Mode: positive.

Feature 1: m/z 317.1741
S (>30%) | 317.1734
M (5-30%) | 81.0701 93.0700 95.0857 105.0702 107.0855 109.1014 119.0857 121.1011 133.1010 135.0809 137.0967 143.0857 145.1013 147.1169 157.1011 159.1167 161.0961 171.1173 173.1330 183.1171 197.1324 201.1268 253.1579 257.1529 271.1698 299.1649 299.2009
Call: Ion formula C19H25O4+; adduct and structure open. Confidence 1.00. Observed at 560 s.
Fragment ions: 317.1734 C19H25O4+ (precursor); 299.1649 C19H23O3+; 271.1698 C18H23O2+; 257.1529 C17H21O2+; 201.1268 C14H17O+; 197.1324 C15H17+; 183.1171 C14H15+; 173.1330 C13H17+; 171.1173 C13H15+; 161.0961 C11H13O+; 159.1167 C12H15+; 157.1011 C12H13+; 147.1169 C11H15+; 145.1013 C11H13+; 143.0857 C11H11+; 137.0967 C9H13O+; 135.0809 C9H11O+; 133.1010 C10H13+; 121.1011 C9H13+; 119.0857 C9H11+; 109.1014 C8H13+; 107.0855 C8H11+; 105.0702 C8H9+; 95.0857 C7H11+; 93.0700 C7H9+; 81.0701 C6H9+

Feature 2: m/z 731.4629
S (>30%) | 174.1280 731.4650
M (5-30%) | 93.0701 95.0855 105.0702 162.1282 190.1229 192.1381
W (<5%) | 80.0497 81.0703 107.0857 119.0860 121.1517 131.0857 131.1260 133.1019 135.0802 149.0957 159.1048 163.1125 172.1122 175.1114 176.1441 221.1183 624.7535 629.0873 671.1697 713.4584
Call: Fragments with one fitting formula: 174.1280 C12H16N+, 172.1122 C12H14N+, 162.1282 C11H16N+, 149.0957 C10H13O+, 135.0802 C9H11O+, 131.0857 C10H11+, 119.0860 C9H11+, 107.0857 C8H11+, 105.0702 C8H9+, 95.0855 C7H11+, 93.0701 C7H9+, 81.0703 C6H9+, 80.0497 C5H6N+. Observed at 561 s.

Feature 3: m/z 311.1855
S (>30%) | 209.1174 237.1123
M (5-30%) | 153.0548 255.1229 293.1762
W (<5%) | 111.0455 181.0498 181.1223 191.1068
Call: Ion C17H27O5+, likely [M+H]+ of C17H26O5; structure open. Confidence 0.83. Observed at 555 s.
Fragment ions: 255.1229 C13H19O5+; 237.1123 C13H17O4+; 209.1174 C12H17O3+; 191.1068 C12H15O2+; 181.0498 C9H9O4+; 153.0548 C8H9O3+

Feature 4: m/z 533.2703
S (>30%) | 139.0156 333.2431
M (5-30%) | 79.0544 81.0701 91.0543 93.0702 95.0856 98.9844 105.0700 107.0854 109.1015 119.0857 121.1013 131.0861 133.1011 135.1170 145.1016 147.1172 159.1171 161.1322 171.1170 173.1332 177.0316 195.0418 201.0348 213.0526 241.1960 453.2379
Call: Fragments with one fitting formula: 171.1170 C13H15+, 161.1322 C12H17+, 159.1171 C12H15+, 147.1172 C11H15+, 145.1016 C11H13+, 135.1170 C10H15+, 133.1011 C10H13+, 131.0861 C10H11+, 121.1013 C9H13+, 119.0857 C9H11+, 109.1015 C8H13+, 107.0854 C8H11+, 105.0700 C8H9+, 95.0856 C7H11+, 93.0702 C7H9+, 91.0543 C7H7+, 81.0701 C6H9+, 79.0544 C6H7+. Often a marker: 91.0543 (benzyl or tropylium); isomers are possible. Observed at 573 s.

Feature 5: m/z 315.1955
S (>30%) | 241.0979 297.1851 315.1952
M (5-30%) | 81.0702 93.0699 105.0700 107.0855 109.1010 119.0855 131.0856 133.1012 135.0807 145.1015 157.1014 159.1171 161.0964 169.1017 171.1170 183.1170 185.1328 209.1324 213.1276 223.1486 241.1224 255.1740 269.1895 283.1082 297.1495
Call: Ion formula C20H27O3+; adduct and structure open. Confidence 1.00. Observed at 553 s.
Fragment ions: 315.1952 C20H27O3+ (precursor); 297.1851 C20H25O2+; 269.1895 C19H25O+; 255.1740 C18H23O+; 241.1224 C16H17O2+; 223.1486 C17H19+; 213.1276 C15H17O+; 209.1324 C16H17+; 185.1328 C14H17+; 183.1170 C14H15+; 171.1170 C13H15+; 169.1017 C13H13+; 161.0964 C11H13O+; 159.1171 C12H15+; 157.1014 C12H13+; 145.1015 C11H13+; 135.0807 C9H11O+; 133.1012 C10H13+; 131.0856 C10H11+; 119.0855 C9H11+; 109.1010 C8H13+; 107.0855 C8H11+; 105.0700 C8H9+; 93.0699 C7H9+; 81.0702 C6H9+

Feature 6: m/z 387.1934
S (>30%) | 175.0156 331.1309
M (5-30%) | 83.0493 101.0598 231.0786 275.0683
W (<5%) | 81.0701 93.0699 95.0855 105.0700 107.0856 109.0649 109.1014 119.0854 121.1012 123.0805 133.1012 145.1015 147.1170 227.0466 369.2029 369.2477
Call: Candidate ion formulas, none certain: C19H32O6P+, score 0.30. Precursor loses C4H8 to 331.1309. Fragments with one fitting formula: 101.0598 C5H9O2+, 83.0493 C5H7O+. Observed at 576 s.

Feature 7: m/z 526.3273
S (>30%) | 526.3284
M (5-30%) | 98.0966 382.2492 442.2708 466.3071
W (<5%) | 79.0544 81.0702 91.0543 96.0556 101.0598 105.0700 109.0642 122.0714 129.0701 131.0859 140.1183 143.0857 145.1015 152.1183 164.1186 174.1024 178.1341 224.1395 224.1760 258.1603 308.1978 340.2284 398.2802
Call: Ion C30H44N3O5+, likely [M+H]+ of C30H43N3O5; structure open. Confidence 0.85. Observed at 567 s.
Fragment ions: 526.3284 C30H44N3O5+ (precursor); 466.3071 C28H40N3O3+; 442.2708 C25H36N3O4+; 398.2802 C24H36N3O2+; 382.2492 C23H32N3O2+; 340.2284 C22H30NO2+; 308.1978 C16H26N3O3+; 258.1603 C15H20N3O+; 224.1760 C12H22N3O+; 224.1395 C11H18N3O2+; 178.1341 C10H16N3+; 174.1024 C10H12N3+; 164.1186 C9H14N3+; 152.1183 C8H14N3+; 145.1015 C11H13+; 143.0857 C11H11+; 140.1183 C7H14N3+; 131.0859 C10H11+; 129.0701 C10H9+; 122.0714 C6H8N3+; 109.0642 C7H9O+; 105.0700 C8H9+; 101.0598 C5H9O2+; 98.0966 C6H12N+; 96.0556 C4H6N3+; 91.0543 C7H7+; 81.0702 C6H9+; 79.0544 C6H7+

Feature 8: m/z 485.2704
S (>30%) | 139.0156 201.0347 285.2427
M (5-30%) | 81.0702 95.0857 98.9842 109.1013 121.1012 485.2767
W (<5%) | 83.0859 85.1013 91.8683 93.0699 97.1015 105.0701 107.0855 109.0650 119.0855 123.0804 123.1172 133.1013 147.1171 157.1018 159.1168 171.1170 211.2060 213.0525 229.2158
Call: Fragments with one fitting formula: 121.1012 C9H13+, 109.1013 C8H13+, 95.0857 C7H11+, 81.0702 C6H9+. Observed at 577 s.

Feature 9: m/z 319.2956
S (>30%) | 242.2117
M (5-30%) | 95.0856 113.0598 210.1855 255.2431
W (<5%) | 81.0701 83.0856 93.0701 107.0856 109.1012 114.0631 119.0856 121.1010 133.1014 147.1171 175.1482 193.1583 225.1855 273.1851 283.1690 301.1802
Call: Ion formula probably C17H39N2O3+. Another ion of the same compound would help confirm this. Confidence 0.80. Observed at 564 s.
Fragment ions: 255.2431 C15H31N2O+; 242.2117 C14H28NO2+; 175.1482 C13H19+; 113.0598 C6H9O2+; 109.1012 C8H13+; 95.0856 C7H11+; 81.0701 C6H9+

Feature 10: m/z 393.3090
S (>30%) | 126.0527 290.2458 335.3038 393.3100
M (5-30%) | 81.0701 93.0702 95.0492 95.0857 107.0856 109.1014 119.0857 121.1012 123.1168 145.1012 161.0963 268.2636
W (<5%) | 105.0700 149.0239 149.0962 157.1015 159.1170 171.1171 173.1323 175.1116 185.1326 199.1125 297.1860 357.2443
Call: Tentatively Myristamidopropyl betaine, CCCCCCCCCCCCCC(=O)NCCC[N+](C)(C)CC(=O)[O-] or a related isomer (C21H42N2O3, [M+Na]+). Likely class: Carboxylic acids and derivatives. Confidence 0.65. Observed at 579 s.
Chance of each structure for C21H42N2O3 [M+Na]+: Myristamidopropyl betaine, CCCCCCCCCCCCCC(=O)NCCC[N+](C)(C)CC(=O)[O-]: 65%; something else: 35%
Fragment ions: 393.3100 C21H42N2NaO3+ (precursor); 335.3038 C19H40N2NaO+; 290.2458 C17H33NNaO+; 268.2636 C17H34NO+; 185.1326 C14H17+; 175.1116 C12H15O+; 173.1323 C13H17+; 171.1171 C13H15+; 161.0963 C11H13O+; 159.1170 C12H15+; 157.1015 C12H13+; 149.0962 C10H13O+; 145.1012 C11H13+; 126.0527 C4H9NNaO2+; 123.1168 C9H15+; 121.1012 C9H13+; 119.0857 C9H11+; 109.1014 C8H13+; 107.0856 C8H11+; 105.0700 C8H9+; 95.0857 C7H11+; 95.0492 C6H7O+; 93.0702 C7H9+; 81.0701 C6H9+

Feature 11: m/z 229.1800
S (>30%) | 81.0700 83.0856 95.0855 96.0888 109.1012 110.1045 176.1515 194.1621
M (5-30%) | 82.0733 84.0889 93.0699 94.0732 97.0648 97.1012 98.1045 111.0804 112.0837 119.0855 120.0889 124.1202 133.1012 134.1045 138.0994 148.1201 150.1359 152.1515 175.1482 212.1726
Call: Ion C13H25O3+, likely [M+H]+ of C13H24O3; structure open. Much of the strong signal is not assigned to this ion. Observed at 563 s.

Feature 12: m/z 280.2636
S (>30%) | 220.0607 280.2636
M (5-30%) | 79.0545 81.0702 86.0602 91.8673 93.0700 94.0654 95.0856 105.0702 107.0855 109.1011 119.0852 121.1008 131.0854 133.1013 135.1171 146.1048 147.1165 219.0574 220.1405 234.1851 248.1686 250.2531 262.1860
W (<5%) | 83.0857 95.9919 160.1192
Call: Ion formula probably C18H34NO+. Confidence 0.85. Observed at 583 s.
Fragment ions: 280.2636 C18H34NO+ (precursor); 250.2531 C17H32N+; 147.1165 C11H15+; 135.1171 C10H15+; 133.1013 C10H13+; 131.0854 C10H11+; 121.1008 C9H13+; 119.0852 C9H11+; 109.1011 C8H13+; 107.0855 C8H11+; 105.0702 C8H9+; 95.0856 C7H11+; 94.0654 C6H8N+; 93.0700 C7H9+; 86.0602 C4H8NO+; 83.0857 C6H11+; 81.0702 C6H9+; 79.0545 C6H7+

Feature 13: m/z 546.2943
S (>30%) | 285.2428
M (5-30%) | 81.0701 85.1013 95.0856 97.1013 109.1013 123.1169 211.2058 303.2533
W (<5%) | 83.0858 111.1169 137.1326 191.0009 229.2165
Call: Tentatively the lipid SQMG 14:0 (C23H44O11S, [M+NH4]+). Confidence 0.67. Observed at 585 s.
Fragment ions: 303.2533 C17H35O4+; 285.2428 C17H33O3+; 229.2165 C14H29O2+; 211.2058 C14H27O+; 123.1169 C9H15+; 111.1169 C8H15+; 109.1013 C8H13+; 97.1013 C7H13+; 95.0856 C7H11+; 85.1013 C6H13+; 83.0858 C6H11+; 81.0701 C6H9+

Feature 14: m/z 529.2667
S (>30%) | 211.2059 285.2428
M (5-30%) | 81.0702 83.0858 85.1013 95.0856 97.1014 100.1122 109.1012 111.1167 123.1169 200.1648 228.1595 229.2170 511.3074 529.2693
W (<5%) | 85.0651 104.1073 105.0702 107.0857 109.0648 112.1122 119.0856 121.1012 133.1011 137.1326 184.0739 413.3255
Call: Probably SQMG 14:0, C23H44O11S, as [M+H]+. Confidence 0.80. Observed at 578 s.
Fragment ions: 529.2693 C23H45O11S+ (precursor); 285.2428 C17H33O3+; 229.2170 C14H29O2+; 211.2059 C14H27O+; 137.1326 C10H17+; 123.1169 C9H15+; 111.1167 C8H15+; 109.1012 C8H13+; 97.1014 C7H13+; 95.0856 C7H11+; 85.1013 C6H13+; 83.0858 C6H11+; 81.0702 C6H9+

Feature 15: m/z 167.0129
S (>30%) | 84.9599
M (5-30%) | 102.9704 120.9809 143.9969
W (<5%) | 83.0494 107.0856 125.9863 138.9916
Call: Reads as inorganic or metal-containing ion. Confidence 0.80. Observed at 576 s.

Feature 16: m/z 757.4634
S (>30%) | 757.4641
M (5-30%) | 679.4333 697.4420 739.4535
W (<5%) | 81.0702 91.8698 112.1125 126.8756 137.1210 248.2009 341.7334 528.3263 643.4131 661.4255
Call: Ion C42H65N2O10+, likely [M+H]+ of C42H64N2O10; structure open. Confidence 0.73. Observed at 566 s.
Chance of each structure for C42H64N2O10 [M+H]+: CNCCNCC1(O)C2OC(=O)C=C2C2C(CC3(O)C2(C)CCC2C3(O)CC3CC(C(C)C4CCCC4)CCC4C(O)CCC2(C=O)C34OC(C)=O)C1O (in silico): 5%; CNCCNCC1(O)C2OC(=O)C=C2C2C(CC3(OC(C)=O)C2(C)CCC2C3(O)CC3CC(C(C)C4CCCC4)CCC4C(O)CCC2(C=O)C34O)C1O (in silico): 3%; CNCCNCC1(O)C2OC(=O)C=C2C2C(CC3(O)C2(C)CCC2C3(O)CC3CC(C(C)C4CCCC4)CCC4C(OC(C)=O)CCC2(C=O)C34O)C1O (in silico): 3%; something else: 89%
Fragment ions: 757.4641 C42H65N2O10+ (precursor); 739.4535 C42H63N2O9+; 697.4420 C40H61N2O8+; 679.4333 C40H59N2O7+; 643.4131 C40H55N2O5+; 248.2009 C16H26NO+; 112.1125 C7H14N+; 81.0702 C6H9+

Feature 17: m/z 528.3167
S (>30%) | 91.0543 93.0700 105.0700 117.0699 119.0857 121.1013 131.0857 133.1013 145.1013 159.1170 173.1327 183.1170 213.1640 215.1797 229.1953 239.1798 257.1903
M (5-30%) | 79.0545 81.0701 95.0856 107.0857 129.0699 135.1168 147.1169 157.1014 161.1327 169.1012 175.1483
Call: Ion formula probably C27H46NO9+. Confidence 0.60. Observed at 586 s.
Fragment ions: 257.1903 C18H25O+; 239.1798 C18H23+; 229.1953 C17H25+; 215.1797 C16H23+; 213.1640 C16H21+; 183.1170 C14H15+; 175.1483 C13H19+; 173.1327 C13H17+; 169.1012 C13H13+; 161.1327 C12H17+; 159.1170 C12H15+; 157.1014 C12H13+; 147.1169 C11H15+; 145.1013 C11H13+; 135.1168 C10H15+; 133.1013 C10H13+; 131.0857 C10H11+; 129.0699 C10H9+; 121.1013 C9H13+; 119.0857 C9H11+; 117.0699 C9H9+; 107.0857 C8H11+; 105.0700 C8H9+; 95.0856 C7H11+; 93.0700 C7H9+; 91.0543 C7H7+; 81.0701 C6H9+; 79.0545 C6H7+

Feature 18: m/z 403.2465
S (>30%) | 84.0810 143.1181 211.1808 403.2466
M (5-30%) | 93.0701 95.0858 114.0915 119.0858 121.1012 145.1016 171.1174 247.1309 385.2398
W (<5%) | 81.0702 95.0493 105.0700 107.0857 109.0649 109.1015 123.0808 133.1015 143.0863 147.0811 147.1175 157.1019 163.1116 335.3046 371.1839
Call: Candidate ion formulas, none certain: C20H31N6O3+, score 0.24. Fragments with one fitting formula: 171.1174 C13H15+, 145.1016 C11H13+, 143.1181 C7H15N2O+, 121.1012 C9H13+, 119.0858 C9H11+, 114.0915 C6H12NO+, 95.0858 C7H11+, 93.0701 C7H9+, 84.0810 C5H10N+. Often a marker: 84.0810 (lysine or pipecolate immonium); isomers are possible. Observed at 553 s.

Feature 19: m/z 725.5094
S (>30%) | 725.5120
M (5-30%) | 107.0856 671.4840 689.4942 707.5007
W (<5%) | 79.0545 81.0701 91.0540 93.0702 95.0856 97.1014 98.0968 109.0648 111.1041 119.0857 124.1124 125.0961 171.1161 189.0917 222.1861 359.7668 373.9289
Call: Ion C43H69N2O7+, likely [M+H]+ of C43H68N2O7; structure open. Confidence 0.84. Observed at 580 s.
Fragment ions: 725.5120 C43H69N2O7+ (precursor); 707.5007 C43H67N2O6+; 222.1861 C14H24NO+; 189.0917 C12H13O2+; 171.1161 C13H15+; 125.0961 C8H13O+; 124.1124 C8H14N+; 119.0857 C9H11+; 109.0648 C7H9O+; 107.0856 C8H11+; 98.0968 C6H12N+; 97.1014 C7H13+; 95.0856 C7H11+; 93.0702 C7H9+; 91.0540 C7H7+; 81.0701 C6H9+; 79.0545 C6H7+

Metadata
Source given for the study: environmental samples
Instrument: Q Exactive
Run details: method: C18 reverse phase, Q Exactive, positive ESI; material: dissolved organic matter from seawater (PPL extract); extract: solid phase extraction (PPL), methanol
Dataset: Lab ETNP 2017 and 2018
